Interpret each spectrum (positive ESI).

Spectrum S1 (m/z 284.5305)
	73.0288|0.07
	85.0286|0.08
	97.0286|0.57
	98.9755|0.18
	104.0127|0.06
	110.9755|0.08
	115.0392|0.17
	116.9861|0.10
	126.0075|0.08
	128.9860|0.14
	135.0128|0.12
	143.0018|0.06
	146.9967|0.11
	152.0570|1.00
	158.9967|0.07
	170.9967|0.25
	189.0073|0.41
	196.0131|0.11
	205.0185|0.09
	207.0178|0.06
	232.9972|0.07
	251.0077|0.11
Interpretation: By mass alone: 73.0288 C3H5O2+. Eluted at 167 s.

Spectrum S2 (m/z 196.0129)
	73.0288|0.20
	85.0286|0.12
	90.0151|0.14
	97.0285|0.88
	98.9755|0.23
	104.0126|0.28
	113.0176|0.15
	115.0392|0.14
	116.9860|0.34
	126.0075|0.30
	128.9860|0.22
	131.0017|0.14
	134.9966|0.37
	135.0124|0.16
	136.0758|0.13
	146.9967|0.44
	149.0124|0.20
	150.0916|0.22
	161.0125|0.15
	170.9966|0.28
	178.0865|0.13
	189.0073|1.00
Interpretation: No annotation. Eluted at 171 s.

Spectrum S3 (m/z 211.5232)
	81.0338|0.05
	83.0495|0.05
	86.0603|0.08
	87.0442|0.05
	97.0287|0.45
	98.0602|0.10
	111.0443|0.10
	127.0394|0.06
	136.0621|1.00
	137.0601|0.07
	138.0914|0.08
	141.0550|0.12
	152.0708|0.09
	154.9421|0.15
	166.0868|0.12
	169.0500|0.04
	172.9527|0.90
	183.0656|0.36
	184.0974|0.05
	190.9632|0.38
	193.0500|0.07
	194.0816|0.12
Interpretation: No annotation. Eluted at 200 s.

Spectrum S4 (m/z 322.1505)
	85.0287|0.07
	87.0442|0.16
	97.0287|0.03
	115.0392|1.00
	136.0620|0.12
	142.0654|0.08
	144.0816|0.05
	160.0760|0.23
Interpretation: Best ion formula, uncertain: C13H24NO8+. Eluted at 201 s.
Peaks: 160.0760 C10H10NO+; 144.0816 C10H10N+; 142.0654 C10H8N+; 115.0392 C5H7O3+; 87.0442 C4H7O2+; 85.0287 C4H5O2+

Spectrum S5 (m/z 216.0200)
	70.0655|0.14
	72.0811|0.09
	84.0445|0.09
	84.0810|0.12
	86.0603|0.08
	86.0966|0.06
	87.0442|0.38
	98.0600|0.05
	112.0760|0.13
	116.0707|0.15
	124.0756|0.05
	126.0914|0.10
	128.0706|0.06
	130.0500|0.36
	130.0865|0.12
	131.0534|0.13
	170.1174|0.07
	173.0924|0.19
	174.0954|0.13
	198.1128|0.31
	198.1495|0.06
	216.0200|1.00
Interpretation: Unknown. Eluted at 211 s.

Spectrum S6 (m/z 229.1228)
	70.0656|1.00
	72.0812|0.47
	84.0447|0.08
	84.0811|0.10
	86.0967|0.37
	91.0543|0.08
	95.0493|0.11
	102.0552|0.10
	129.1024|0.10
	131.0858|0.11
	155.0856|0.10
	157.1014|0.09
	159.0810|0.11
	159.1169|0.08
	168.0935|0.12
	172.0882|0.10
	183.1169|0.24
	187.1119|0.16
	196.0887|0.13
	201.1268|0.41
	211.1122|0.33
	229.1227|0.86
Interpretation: Mass differences fit H2O to 211.1122, C2H2O to 187.1119, CH2O2 to 183.1169. By mass alone: 159.1169 C12H15+, 157.1014 C12H13+, 155.0856 C12H11+, 131.0858 C10H11+, 95.0493 C6H7O+, 91.0543 C7H7+, 86.0967 C5H12N+, 84.0811 C5H10N+, 72.0812 C4H10N+, 70.0656 C4H8N+. Eluted at 475 s.

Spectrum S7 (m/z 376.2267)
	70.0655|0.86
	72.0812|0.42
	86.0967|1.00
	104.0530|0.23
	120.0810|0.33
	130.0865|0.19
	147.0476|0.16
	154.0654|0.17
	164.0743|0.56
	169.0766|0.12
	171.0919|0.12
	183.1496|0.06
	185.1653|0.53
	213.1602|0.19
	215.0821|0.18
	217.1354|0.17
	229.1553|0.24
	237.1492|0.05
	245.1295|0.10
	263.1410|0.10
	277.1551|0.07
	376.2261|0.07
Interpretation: By mass alone: 171.0919 C11H11N2+, 130.0865 C6H12NO2+, 120.0810 C8H10N+, 86.0967 C5H12N+, 72.0812 C4H10N+, 70.0655 C4H8N+. Candidate ion formulas, none certain: C17H34N3O4S+ 0.45. Eluted at 499 s.

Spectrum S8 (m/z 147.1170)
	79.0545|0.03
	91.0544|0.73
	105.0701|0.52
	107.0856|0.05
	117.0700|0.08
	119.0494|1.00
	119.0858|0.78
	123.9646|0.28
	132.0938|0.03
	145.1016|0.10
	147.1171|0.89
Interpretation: Composition C11H15+; not identified further. Eluted at 530 s.
Peaks: 147.1171 C11H15+ precursor; 119.0858 C9H11+ loss of C2H4; 117.0700 C9H9+ loss of C2H6; 107.0856 C8H11+ loss of C3H4; 105.0701 C8H9+ loss of C3H6; 91.0544 C7H7+ loss of C4H8

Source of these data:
Organism or sample type: Solanum lycopersicum
MS platform: Q Exactive
Preparation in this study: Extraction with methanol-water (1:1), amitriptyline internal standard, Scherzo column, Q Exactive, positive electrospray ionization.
Material: Endocarp
Extract: methanol-water (1:1)
Method: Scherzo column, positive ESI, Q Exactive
Project: Tomato Endophyte Positive Mode
